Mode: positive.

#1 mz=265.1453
strong (>30%): 145.0275 [C9H5O2+] 177.0535 [C10H9O3+ (C5H12O lost)]
medium (5-30%): 117.0311 119.0850 [C9H11+] 146.0316 149.0582 [C9H9O2+] 158.0688 159.0789 [C11H11O+] 159.1153 [C12H15+] 178.0565
Ion C15H21O4+, likely [M+H]+ of C15H20O4; structure open. Observed at 1.8 min.

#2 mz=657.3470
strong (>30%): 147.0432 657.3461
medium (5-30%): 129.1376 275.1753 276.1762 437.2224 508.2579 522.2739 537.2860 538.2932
By mass alone: 129.1376 C7H17N2+. Candidate ion formulas, none certain: C34H49N4O9+ (score 0.11, explains 92%). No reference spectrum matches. Observed at 1.8 min.

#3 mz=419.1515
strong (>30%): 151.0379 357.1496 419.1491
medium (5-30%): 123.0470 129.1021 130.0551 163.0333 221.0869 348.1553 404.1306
Formula: undetermined. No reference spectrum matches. Observed at 2.1 min.

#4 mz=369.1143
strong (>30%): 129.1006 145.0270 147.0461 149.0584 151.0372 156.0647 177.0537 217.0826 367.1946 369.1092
Candidate ion formulas, none certain: C13H25N2O6S2+ (score 0.11, explains 86%). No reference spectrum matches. Observed at 2.1 min.

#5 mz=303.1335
strong (>30%): 195.0911 [C13H11N2+] 285.1233 [C16H17N2O3+ (H2O lost)]
medium (5-30%): 137.0580 [C8H9O2+] 152.0697 [C8H10NO2+] 178.9778 181.0522 196.0972 207.0928 225.0987 [C11H15NO4+•] 267.1084
Ion C16H19N2O4+, likely [M+H]+ of C16H18N2O4; structure open. Observed at 2.2 min.
Possible structures for C16H18N2O4 [M+H]+ (probability): Aspergillspin B, OCC(O)C(O)CC(O)c1nccc2c1[nH]c1ccccc12: 21% | other: 79%

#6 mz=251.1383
strong (>30%): 105.0682 [C8H9+]
medium (5-30%): 103.0555 106.0723 110.0707 122.0950 [C8H12N+] 136.0739 151.0358 205.1318 [C12H17N2O+ (CH2O2 lost)] 208.0885 234.1103 [C13H16NO3+ (NH3 lost)]
Ion C13H19N2O3+, likely [M+H]+ of C13H18N2O3; structure open. Observed at 2.2 min.

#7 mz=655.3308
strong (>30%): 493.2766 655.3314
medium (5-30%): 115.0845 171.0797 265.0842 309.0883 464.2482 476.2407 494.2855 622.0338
Neutral losses: C6H10O5 to 493.2766. Formula: undetermined. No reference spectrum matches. Observed at 2.3 min.

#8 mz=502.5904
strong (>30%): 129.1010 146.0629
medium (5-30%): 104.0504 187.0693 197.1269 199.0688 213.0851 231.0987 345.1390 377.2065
Formula: undetermined. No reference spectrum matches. Observed at 2.5 min.

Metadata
Species named by the depositors: Mus musculus
MS platform: maXis
Preparation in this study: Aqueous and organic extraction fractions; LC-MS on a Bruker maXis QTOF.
Material: chow diet
Extract: aqueous
Study: Mouse dataset
